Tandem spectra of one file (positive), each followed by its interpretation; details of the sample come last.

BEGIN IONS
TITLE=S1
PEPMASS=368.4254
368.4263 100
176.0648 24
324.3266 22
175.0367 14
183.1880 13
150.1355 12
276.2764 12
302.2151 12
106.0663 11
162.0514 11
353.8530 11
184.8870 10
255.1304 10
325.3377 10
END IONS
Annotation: Best ion formula, uncertain: C25H54N+. This scan alone may not settle the call. Some main peaks are unassigned, so the spectrum may be mixed. Retention time: 777 s.

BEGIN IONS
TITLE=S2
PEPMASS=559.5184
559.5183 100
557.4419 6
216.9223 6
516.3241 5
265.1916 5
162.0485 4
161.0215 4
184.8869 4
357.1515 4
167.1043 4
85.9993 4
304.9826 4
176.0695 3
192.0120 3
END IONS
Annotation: Best ion formula, uncertain: C34H68N2NaO2+. This ion alone may not settle the call. Retention time: 663 s.

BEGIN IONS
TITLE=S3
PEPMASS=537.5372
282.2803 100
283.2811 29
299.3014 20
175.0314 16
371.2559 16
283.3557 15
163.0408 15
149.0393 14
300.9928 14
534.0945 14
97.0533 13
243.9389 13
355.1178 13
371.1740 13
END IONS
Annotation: Best ion formula, uncertain: C34H69N2O2+. Some main peaks are unassigned, so the spectrum may be mixed. Retention time: 665 s.

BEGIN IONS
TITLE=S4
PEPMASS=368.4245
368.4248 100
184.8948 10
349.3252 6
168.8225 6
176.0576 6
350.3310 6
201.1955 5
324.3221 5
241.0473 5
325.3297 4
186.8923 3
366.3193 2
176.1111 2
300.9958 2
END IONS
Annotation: Best ion formula, uncertain: C25H54N+. This scan alone may not settle the call. Retention time: 652 s.

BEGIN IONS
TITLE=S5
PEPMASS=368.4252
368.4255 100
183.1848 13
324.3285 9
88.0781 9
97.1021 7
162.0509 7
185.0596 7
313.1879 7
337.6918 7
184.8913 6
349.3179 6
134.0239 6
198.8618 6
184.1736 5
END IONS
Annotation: Best ion formula, uncertain: C25H54N+. This scan alone may not settle the call. Retention time: 620 s.

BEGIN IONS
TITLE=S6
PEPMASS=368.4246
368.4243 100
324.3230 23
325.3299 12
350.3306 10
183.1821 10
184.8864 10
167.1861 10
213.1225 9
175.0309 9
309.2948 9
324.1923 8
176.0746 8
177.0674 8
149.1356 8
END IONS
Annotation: Best ion formula, uncertain: C25H54N+. This scan alone may not settle the call. Retention time: 684 s.

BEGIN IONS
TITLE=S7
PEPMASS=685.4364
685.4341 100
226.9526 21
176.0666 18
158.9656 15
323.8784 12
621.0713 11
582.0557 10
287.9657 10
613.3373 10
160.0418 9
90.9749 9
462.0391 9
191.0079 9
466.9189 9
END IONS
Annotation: Composition C42H63NaO4P+; not identified further. This ion alone may not settle the call. Retention time: 778 s.

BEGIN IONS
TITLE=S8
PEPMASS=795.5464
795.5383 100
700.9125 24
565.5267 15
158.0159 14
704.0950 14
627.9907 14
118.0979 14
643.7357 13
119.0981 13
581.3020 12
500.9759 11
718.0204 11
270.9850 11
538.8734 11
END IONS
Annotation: By mass alone: 118.0979 C4H12N3O+. Retention time: 387 s.

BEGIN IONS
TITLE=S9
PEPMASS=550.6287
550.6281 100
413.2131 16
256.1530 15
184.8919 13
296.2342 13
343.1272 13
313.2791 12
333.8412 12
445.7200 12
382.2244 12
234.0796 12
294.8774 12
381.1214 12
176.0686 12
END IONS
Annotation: Best ion formula, uncertain: C38H80N+. Some main peaks are unassigned, so the spectrum may be mixed. Retention time: 623 s.

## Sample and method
Instrument: maXis
Study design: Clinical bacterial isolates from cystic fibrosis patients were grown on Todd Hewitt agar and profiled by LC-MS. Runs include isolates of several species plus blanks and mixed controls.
This injection: run type: blank
Data set: CF Strains Todd Hewitt Agar
Keywords: Cystic fibrosis, bacterial isolates
Accession: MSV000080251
